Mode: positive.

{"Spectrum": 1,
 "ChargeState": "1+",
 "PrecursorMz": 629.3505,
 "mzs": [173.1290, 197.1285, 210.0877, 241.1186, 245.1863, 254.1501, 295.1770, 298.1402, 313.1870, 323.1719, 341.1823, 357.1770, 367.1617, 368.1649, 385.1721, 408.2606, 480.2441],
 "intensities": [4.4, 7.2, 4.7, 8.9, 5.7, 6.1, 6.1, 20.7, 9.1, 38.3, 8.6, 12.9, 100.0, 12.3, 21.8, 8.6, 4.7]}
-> Best ion formula, uncertain: C28H49N6O10+. Confidence 0.65. Observed at 225 s.
Annotated peaks: 480.2441 C22H34N5O7+; 385.1721 C16H25N4O7+; 341.1823 C15H25N4O5+; 323.1719 C15H23N4O4+; 298.1402 C13H20N3O5+; 295.1770 C14H23N4O3+; 254.1501 C12H20N3O3+; 245.1863 C12H25N2O3+; 241.1186 C11H17N2O4+; 210.0877 C9H12N3O3+; 197.1285 C10H17N2O2+; 173.1290 C8H17N2O2+

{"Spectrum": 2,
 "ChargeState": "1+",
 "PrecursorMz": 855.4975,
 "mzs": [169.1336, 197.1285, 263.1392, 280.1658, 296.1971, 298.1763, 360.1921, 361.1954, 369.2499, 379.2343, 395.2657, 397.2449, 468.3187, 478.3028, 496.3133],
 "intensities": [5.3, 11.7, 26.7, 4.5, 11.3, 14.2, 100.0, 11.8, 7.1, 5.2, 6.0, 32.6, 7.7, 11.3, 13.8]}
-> [M+H]+ of C43H66N8O10; a weak lead is CC(C)C(NC(=O)C(NC(=O)C1CCCN1C(=O)C(N)C(C)O)C(C)C)C(=O)NC(C(=O)N1CCCC1C(=O)N1CCCC1C(=O)NC(Cc1ccccc1)C(=O)O)C(C)C or something close to it. Class: Polypeptides. Confidence 0.63. Observed at 225 s.
Candidates for C43H66N8O10 [M+H]+, with the chance of each: CC(C)C(NC(=O)C(NC(=O)C1CCCN1C(=O)C(N)C(C)O)C(C)C)C(=O)NC(C(=O)N1CCCC1C(=O)N1CCCC1C(=O)NC(Cc1ccccc1)C(=O)O)C(C)C: 0.63; something else: 0.37
Annotated peaks: 298.1763 C14H24N3O4+; 296.1971 C15H26N3O3+; 280.1658 C14H22N3O3+; 263.1392 C14H19N2O3+; 197.1285 C10H17N2O2+; 169.1336 C9H17N2O+

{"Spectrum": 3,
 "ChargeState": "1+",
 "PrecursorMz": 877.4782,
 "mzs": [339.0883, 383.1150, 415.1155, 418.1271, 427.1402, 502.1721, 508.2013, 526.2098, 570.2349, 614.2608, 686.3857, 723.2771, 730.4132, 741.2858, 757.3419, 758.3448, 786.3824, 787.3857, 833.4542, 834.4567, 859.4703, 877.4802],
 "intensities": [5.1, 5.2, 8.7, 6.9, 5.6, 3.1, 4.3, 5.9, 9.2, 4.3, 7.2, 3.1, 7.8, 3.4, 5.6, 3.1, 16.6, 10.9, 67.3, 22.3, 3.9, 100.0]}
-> Ion C43H66N8NaO10+, likely [M+Na]+ of C43H66N8O10; structure open. This scan alone may not settle the call. Confidence 0.90. Observed at 226 s.
Annotated peaks: 877.4802 C43H66N8NaO10+ (precursor); 859.4703 C43H64N8NaO9+; 526.2098 C28H32NO9+; 508.2013 C20H31N5NaO9+

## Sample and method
Organism or sample type: Pseudomonas sp. NP28-5
Acquired on: Q Exactive
Preparation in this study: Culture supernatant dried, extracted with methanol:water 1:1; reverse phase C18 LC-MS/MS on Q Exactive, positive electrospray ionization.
Extract: methanol-water (1:1)
Method: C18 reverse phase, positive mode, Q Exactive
Strain: Pseudomonas sp. NP28-5
Material: culture supernatant
Medium: R2A
Dataset: Populus trees 153 microbial isolates
